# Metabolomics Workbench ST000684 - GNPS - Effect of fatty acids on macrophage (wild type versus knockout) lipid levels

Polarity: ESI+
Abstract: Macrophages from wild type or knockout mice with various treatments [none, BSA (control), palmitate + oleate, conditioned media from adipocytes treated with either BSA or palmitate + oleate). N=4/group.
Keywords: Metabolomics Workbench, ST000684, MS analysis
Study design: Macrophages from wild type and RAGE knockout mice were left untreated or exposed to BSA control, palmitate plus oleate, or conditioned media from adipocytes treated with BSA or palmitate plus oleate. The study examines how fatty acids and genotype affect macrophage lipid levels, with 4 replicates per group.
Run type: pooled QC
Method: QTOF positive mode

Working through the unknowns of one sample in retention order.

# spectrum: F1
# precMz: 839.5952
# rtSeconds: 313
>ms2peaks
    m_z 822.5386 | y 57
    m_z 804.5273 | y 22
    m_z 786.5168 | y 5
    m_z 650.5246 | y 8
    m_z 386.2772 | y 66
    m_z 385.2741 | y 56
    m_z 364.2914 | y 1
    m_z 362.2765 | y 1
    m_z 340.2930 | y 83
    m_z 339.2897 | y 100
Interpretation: Tentative composition C46H84N2O9P+. This ion alone may not settle the call. Estimated probability 0.66.

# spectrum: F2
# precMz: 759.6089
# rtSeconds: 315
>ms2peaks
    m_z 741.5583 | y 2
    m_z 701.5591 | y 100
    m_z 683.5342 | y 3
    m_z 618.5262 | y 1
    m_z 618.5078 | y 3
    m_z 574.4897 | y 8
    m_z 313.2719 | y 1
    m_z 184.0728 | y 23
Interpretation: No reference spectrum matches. Formula candidates: C42H83N2O9+ (95% of fragment height).

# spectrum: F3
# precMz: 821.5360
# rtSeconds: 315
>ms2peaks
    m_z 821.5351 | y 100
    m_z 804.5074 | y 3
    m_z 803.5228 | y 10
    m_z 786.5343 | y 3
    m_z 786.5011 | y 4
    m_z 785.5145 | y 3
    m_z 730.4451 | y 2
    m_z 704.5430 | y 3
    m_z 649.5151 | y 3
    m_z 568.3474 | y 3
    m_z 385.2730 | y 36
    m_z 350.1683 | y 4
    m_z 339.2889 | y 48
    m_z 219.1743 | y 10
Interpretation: Tentative composition C46H78O10P+.

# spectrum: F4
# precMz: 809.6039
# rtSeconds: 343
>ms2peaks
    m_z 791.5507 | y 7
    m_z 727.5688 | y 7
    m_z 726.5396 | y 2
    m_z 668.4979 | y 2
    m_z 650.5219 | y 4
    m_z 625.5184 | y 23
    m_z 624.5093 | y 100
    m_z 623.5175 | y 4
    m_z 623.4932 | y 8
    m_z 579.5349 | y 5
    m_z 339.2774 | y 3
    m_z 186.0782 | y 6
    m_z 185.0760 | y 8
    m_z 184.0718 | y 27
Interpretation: Tentative composition C42H86N2O10P+. Estimated probability 0.58.

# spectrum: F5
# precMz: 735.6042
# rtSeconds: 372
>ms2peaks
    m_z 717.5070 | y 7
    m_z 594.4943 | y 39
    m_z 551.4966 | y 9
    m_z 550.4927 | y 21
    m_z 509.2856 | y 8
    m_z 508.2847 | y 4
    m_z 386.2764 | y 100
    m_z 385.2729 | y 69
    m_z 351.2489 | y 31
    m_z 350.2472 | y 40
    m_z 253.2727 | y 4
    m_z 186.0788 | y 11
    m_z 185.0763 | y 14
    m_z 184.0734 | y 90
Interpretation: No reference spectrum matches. Formula candidates: C40H84N2O7P+ (83% of fragment height).

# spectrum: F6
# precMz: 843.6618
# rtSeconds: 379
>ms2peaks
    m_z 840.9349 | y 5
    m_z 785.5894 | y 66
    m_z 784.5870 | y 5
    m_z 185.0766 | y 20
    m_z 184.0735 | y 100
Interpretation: Tentative composition C47H92N2O8P+.

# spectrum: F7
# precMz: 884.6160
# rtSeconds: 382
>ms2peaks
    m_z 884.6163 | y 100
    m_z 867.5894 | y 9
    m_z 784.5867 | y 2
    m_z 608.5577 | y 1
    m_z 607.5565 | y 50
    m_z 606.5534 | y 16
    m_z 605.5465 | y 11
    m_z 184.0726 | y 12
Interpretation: A weak lead: PC 44:9, C52H86NO8P, [M+H]+. Estimated probability 0.64.

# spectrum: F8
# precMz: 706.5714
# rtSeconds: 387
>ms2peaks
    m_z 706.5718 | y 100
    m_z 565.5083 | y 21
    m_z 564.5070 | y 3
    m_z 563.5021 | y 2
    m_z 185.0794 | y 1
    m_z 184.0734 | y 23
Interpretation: Likely the lipid PC O-31:0 (C39H80NO7P, [M+H]+). Estimated probability 0.85.

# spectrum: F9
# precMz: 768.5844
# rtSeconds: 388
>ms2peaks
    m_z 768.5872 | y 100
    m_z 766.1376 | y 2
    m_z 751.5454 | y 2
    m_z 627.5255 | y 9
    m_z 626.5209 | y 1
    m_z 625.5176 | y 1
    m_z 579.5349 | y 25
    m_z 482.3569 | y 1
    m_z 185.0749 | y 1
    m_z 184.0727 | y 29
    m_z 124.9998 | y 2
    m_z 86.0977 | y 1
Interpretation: Tentative composition C44H81NO7P+. The selected precursor is its M+2 isotope peak. Estimated probability 0.64.

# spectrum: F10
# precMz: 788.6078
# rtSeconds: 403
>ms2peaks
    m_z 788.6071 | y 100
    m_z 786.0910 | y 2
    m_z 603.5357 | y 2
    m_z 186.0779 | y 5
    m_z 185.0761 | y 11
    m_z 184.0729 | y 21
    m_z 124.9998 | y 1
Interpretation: The ion is C44H85NO8P+. The selected precursor is its M+2 isotope peak. Estimated probability 0.95.

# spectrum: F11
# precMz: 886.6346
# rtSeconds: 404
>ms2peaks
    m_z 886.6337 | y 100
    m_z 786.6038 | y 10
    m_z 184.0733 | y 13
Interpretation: Tentative composition C52H89NO8P+. Estimated probability 0.68.

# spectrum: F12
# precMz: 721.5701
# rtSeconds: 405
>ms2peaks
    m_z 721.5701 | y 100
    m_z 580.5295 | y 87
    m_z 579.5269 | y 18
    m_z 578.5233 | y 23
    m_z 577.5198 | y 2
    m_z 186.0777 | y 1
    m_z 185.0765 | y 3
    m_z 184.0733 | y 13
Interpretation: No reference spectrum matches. Formula candidates: C42H77N2O7+ (100% of fragment height).

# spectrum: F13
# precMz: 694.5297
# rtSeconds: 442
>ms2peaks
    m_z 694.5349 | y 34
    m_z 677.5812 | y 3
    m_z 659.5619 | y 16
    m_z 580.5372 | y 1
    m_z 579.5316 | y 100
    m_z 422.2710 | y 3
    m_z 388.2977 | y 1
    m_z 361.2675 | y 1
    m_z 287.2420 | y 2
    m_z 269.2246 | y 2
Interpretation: Reads as inorganic or metal-containing ion. Estimated probability 0.80.

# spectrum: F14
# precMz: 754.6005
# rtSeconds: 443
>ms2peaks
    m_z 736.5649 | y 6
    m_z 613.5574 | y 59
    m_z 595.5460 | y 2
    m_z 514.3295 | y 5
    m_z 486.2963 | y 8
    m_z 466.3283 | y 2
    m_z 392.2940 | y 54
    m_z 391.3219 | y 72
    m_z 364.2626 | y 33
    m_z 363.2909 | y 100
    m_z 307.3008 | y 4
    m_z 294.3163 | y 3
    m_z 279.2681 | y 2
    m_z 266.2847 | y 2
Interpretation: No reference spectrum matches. Formula candidates: C47H80NO6+ (96% of fragment height).

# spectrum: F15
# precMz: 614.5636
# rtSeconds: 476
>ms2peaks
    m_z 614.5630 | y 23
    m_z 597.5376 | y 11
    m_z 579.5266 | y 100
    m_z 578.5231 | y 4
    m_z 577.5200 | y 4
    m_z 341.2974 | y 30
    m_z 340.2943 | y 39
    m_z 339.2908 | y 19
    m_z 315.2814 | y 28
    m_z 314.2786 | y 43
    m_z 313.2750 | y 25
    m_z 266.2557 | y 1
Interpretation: Tentative composition C37H74NO5+. The selected precursor is its M+2 isotope peak.
